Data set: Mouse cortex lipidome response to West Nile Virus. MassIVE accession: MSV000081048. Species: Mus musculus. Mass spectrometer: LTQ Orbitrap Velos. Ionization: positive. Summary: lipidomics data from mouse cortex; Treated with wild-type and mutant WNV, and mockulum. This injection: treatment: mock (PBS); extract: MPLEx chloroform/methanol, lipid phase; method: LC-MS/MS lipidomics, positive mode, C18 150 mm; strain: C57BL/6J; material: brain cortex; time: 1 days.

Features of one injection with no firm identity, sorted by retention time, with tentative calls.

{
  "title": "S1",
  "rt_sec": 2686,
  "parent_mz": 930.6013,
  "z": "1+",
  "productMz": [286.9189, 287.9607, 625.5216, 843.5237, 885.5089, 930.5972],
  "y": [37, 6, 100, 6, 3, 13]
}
Ion formula probably C49H89NO13P+. A better scan would help confirm this. Confidence 0.70.

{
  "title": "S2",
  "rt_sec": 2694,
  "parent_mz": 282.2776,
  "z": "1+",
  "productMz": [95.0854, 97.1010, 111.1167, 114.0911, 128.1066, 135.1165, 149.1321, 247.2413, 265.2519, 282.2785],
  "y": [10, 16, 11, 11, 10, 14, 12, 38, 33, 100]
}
Tentatively the lipid FA 18:1 amide (C18H35NO, [M+H]+). Confidence 0.53.
Fragment ions: 95.0854 = C7H11+ | 97.1010 = C7H13+ | 111.1167 = C8H15+ | 114.0911 = C6H12NO+ | 128.1066 = C7H14NO+ | 135.1165 = C10H15+ | 149.1321 = C11H17+ | 247.2413 = C18H31+ | 265.2519 = C18H33O+ | 282.2785 = precursor

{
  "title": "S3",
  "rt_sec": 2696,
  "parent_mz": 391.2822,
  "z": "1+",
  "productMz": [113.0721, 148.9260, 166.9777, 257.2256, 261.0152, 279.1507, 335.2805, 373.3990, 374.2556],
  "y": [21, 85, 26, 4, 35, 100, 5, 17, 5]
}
Ion formula probably C24H39O4+. A better scan would help confirm this. Much of the strong signal is not assigned to this ion.

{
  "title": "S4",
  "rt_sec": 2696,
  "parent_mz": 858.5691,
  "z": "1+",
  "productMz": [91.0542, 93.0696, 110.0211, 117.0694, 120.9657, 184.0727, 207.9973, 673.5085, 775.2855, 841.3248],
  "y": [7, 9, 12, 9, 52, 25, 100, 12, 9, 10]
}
Small ions: 117.0694 C9H9+, 93.0696 C7H9+, 91.0542 C7H7+. Formula: undetermined. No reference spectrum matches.

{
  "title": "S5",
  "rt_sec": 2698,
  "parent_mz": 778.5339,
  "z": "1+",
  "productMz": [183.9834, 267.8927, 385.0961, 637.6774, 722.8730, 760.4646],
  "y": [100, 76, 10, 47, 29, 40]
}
Ion formula probably C44H77NO8P+. A better scan would help confirm this. Much of the strong signal is not assigned to this ion.

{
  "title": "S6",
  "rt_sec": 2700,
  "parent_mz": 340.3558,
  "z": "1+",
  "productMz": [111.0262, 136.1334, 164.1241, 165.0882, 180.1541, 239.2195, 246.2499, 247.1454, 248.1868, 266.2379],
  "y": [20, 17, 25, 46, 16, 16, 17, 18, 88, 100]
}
Ion formula probably C22H46NO+. A better scan would help confirm this.

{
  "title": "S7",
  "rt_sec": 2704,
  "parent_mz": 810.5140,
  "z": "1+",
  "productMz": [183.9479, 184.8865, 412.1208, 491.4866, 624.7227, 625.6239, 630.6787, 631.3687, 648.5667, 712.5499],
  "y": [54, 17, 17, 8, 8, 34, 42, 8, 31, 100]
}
Ion formula probably C44H75NO10P+. The selected precursor is its M+2 isotope peak.

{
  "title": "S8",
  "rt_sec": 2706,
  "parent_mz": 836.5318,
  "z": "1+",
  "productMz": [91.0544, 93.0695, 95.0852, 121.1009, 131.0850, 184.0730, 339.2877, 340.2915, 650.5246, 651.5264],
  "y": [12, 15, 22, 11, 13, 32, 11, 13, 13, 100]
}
Small ions: 131.0850 C10H11+, 121.1009 C9H13+, 95.0852 C7H11+, 93.0695 C7H9+, 91.0544 C7H7+. Formula: undetermined. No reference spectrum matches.

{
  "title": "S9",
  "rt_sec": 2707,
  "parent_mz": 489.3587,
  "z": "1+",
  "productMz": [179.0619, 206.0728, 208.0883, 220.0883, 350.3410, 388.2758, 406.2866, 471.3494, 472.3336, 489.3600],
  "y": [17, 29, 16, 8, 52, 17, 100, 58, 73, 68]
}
Neutral losses: NH3 to 472.3336, H2O to 471.3494. Ranked ion formulas (unconfirmed): C30H50ClN2O+ (100% of fragment height). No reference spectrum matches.

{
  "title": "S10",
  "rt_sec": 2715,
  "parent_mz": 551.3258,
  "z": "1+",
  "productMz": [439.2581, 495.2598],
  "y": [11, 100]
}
Composition C34H48O4P+; not identified further. A better scan would help confirm this. Much of the strong signal is not assigned to this ion.

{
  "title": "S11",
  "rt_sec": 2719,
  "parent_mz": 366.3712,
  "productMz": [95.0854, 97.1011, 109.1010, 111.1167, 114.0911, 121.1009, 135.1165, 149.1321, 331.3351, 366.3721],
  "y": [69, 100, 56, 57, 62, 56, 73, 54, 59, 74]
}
Tentatively the lipid FA 24:1 amide (C24H47NO, [M+H]+). Confidence 0.59.
Fragment ions: 95.0854 = C7H11+ | 97.1011 = C7H13+ | 109.1010 = C8H13+ | 111.1167 = C8H15+ | 114.0911 = C6H12NO+ | 121.1009 = C9H13+ | 135.1165 = C10H15+ | 149.1321 = C11H17+ | 331.3351 = C24H43+ | 366.3721 = precursor

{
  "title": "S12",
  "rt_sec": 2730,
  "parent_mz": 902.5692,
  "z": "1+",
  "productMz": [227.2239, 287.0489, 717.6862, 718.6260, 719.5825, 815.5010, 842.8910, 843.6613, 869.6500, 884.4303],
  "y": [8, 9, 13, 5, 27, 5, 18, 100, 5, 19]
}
Ion formula probably C47H85NO13P+. A better scan would help confirm this. Much of the strong signal is not assigned to this ion.

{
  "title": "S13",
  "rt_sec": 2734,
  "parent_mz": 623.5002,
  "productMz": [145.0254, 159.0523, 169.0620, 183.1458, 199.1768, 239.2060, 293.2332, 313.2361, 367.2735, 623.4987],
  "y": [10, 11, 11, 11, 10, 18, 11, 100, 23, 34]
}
Ion C41H67O4+, likely [M+H-H2O]+ of C41H68O5; structure open. Class: Glycerolipids. A better scan would help confirm this. Confidence 0.90.
Fragment ions: 313.2361 = C18H33O4+ | 623.4987 = precursor

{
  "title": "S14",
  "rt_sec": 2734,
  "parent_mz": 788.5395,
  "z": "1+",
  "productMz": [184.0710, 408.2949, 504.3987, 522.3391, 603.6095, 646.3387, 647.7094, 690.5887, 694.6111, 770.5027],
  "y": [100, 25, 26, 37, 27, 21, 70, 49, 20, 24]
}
Ion formula probably C42H79NO10P+.

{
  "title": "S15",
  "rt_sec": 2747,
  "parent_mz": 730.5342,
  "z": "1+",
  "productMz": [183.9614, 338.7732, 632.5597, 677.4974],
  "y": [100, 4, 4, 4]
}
Ion formula probably C40H77NO8P+. A better scan would help confirm this. Much of the strong signal is not assigned to this ion.
